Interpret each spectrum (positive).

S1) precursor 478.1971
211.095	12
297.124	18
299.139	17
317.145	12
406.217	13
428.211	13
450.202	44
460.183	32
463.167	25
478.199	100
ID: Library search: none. Tentative formulas, best first: C24H30F2N3O3S+ (78% of fragment height); C23H34ClNNaO6+ (78% of fragment height). Neutral losses: H2O to 460.183, CO to 450.202. Eluted at 7.1 min.

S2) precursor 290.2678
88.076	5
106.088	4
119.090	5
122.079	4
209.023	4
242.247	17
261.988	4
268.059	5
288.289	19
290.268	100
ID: Ion formula probably C16H36NO3+. Eluted at 6.9 min.

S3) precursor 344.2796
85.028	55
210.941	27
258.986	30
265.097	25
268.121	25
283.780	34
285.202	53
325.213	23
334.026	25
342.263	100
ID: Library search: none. Tentative formulas, best first: C19H38NO4+ (27% of fragment height). Fragments with one fitting formula: 85.028 C4H5O2+. Eluted at 7.0 min.

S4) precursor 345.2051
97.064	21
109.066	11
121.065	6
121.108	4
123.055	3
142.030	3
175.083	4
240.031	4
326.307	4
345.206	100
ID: Ion formula C21H29O4+; adduct and structure open. Eluted at 6.5 min.

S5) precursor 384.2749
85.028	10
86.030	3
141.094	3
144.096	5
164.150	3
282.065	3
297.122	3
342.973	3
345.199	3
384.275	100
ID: Ion formula probably C21H38NO5+. Eluted at 6.5 min.

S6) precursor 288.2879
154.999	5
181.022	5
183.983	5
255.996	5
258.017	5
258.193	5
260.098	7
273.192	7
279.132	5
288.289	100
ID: Ion formula C17H38NO2+; adduct and structure open. This scan alone may not settle the call. Eluted at 6.9 min.

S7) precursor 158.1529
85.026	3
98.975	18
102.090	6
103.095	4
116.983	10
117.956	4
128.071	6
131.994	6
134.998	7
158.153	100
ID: Ion formula probably C9H20NO+. This scan alone may not settle the call. Eluted at 6.3 min.

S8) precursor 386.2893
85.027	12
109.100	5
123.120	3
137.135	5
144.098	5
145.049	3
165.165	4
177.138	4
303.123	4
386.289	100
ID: Ion formula probably C21H40NO5+. Eluted at 6.9 min.

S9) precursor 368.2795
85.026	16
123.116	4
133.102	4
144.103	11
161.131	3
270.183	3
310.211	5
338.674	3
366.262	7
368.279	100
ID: Ion formula probably C21H38NO4+. Eluted at 7.1 min.

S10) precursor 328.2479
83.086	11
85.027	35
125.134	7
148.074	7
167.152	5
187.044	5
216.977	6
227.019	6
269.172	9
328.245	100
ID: Ion formula probably C18H34NO4+. Eluted at 6.4 min.

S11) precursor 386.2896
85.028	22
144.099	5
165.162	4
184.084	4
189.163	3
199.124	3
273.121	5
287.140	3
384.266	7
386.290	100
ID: Ion formula probably C21H40NO5+. Eluted at 6.7 min.

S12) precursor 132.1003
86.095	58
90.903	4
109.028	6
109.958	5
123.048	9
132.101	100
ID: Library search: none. No formula scored well. Neutral losses: CH2O2 to 86.095. Fragments with one fitting formula: 86.095 C5H12N+. Possible markers: 86.095 (leucine or isoleucine immonium). Eluted at 6.3 min.

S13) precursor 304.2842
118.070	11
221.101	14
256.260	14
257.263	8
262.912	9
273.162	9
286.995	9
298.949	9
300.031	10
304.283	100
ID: Ion formula probably C17H38NO3+. This scan alone may not settle the call. Eluted at 7.1 min.

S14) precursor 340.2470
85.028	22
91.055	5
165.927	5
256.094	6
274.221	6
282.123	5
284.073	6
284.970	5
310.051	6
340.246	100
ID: Ion formula probably C19H34NO4+. Eluted at 6.3 min.

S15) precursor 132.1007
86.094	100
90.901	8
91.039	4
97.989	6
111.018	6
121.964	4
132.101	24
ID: Ion formula probably C6H14NO2+. This scan alone may not settle the call. Eluted at 7.3 min.

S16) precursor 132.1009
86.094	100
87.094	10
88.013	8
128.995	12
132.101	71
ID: Ion formula C6H14NO2+; adduct and structure open. This scan alone may not settle the call. Eluted at 6.8 min.

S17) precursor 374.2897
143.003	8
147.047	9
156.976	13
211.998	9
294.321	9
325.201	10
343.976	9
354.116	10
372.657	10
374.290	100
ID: Ion formula probably C20H40NO5+. This scan alone may not settle the call. Eluted at 6.3 min.

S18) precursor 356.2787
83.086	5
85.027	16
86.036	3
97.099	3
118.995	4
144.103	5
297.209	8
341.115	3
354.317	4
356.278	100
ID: Ion formula C20H38NO4+; adduct and structure open. Eluted at 7.2 min.

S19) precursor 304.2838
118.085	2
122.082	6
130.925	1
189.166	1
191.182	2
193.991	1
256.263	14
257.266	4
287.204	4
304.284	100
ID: Ion formula probably C17H38NO3+. (p = 0.83). Eluted at 7.3 min.
Peaks:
- 304.284 C17H38NO3+ (precursor)
- 256.263 C16H34NO+ (loss of CH4O2)
- 122.082 C4H12NO3+
- 118.085 C5H12NO2+

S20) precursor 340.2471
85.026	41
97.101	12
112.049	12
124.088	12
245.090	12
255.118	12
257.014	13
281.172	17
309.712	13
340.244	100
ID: Ion formula C19H34NO4+; adduct and structure open. Eluted at 6.3 min.

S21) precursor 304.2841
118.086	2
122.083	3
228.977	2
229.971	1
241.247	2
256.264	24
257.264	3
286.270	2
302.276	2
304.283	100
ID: Ion formula probably C17H38NO3+. This scan alone may not settle the call. Eluted at 7.2 min.

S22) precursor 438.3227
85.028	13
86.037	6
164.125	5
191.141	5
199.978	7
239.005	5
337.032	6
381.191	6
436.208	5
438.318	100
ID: Ion formula probably C25H44NO5+. This scan alone may not settle the call. Eluted at 7.3 min.

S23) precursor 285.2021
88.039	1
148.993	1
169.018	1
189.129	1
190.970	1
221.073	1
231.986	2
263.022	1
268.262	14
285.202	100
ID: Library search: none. No formula scored well. Eluted at 7.3 min.

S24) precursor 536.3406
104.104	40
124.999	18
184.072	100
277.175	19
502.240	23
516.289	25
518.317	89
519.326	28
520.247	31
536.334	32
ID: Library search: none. No formula scored well. Eluted at 6.6 min.

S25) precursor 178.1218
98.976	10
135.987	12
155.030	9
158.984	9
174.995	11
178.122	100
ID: Ion formula probably C11H16NO+. This scan alone may not settle the call. Eluted at 7.3 min.

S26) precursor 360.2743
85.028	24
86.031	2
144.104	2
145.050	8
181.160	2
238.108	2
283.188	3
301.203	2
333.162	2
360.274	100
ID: Ion formula probably C19H38NO5+. (p = 0.83). Eluted at 6.3 min.
Peaks:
- 360.274 C19H38NO5+ (precursor)
- 283.188 C16H27O4+ (loss of C3H11NO)
- 145.050 C6H9O4+
- 85.028 C4H5O2+

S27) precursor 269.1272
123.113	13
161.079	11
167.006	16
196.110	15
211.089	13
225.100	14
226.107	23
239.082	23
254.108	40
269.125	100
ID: Ion C16H17N2O2+, likely [M+H]+ of C16H16N2O2; structure open. Eluted at 7.0 min.

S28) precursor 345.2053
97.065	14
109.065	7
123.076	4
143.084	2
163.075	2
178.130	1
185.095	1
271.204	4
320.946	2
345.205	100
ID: Ion C21H29O4+, likely [M+H]+ of C21H28O4; structure open. (p = 0.82). Eluted at 6.4 min.
Ranked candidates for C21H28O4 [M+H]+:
- CC12CCC(=O)C=C1CCC1C2CCC2(C)C1CC1OCC(=O)C12O: 0.08
- CC(=O)OC1C(=O)CC2C3CCC4=CC(=O)CCC4(C)C3CCC12C: 0.05
- CC(=O)C1CC(=O)C2C3C(O)CC4=CC(=O)CCC4(C)C3CCC12C: 0.05
- CC(=O)C1(O)CC(=O)C2C3CCC4=CC(=O)CCC4(C)C3CCC21C: 0.04
- CC12CCC(=O)C=C1CCC1C2CCC2(C)C(C(=O)C(=O)O)CCC12: 0.04
- not listed: 0.74
Peaks:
- 345.205 C21H29O4+ (precursor)
- 271.204 C19H27O+ (loss of C2H2O3)
- 185.095 C13H13O+
- 163.075 C10H11O2+
- 143.084 C11H11+
- 109.065 C7H9O+
- 97.065 C6H9O+

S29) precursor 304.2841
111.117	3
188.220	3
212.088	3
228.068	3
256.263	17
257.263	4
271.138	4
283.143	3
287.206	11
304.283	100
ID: Ion formula probably C17H38NO3+. Eluted at 7.3 min.

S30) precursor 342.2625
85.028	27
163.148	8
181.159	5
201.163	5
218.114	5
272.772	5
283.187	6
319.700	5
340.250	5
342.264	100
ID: Ion formula probably C19H36NO4+. Eluted at 6.7 min.

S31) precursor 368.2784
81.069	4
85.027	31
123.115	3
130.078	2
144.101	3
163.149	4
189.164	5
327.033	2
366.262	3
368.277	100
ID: Ion formula probably C21H38NO4+. This scan alone may not settle the call. Eluted at 7.2 min.

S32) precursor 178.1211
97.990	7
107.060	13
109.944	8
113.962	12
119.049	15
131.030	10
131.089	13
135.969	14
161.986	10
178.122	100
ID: Ion formula C11H16NO+; adduct and structure open. This scan alone may not settle the call. Eluted at 6.4 min.

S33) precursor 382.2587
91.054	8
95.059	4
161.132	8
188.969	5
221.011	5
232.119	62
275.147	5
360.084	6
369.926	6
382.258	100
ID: Ion formula probably C21H36NO5+. This scan alone may not settle the call. Eluted at 6.4 min.

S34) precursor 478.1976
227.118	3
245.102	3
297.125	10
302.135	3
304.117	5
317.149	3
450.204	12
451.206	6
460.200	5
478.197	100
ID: Ion formula probably C26H28N3O6+. This scan alone may not settle the call. (p = 0.81). Eluted at 7.1 min.
Peaks:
- 478.197 C26H28N3O6+ (precursor)
- 304.117 C16H18NO5+
- 297.125 C22H17O+
- 245.102 C11H17O6+

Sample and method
Sample origin: Mus musculus
Instrument: maXis
Study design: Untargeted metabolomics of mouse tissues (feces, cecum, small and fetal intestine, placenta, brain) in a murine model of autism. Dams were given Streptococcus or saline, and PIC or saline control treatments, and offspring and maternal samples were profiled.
Study: CalTech murine model autism study
Tags: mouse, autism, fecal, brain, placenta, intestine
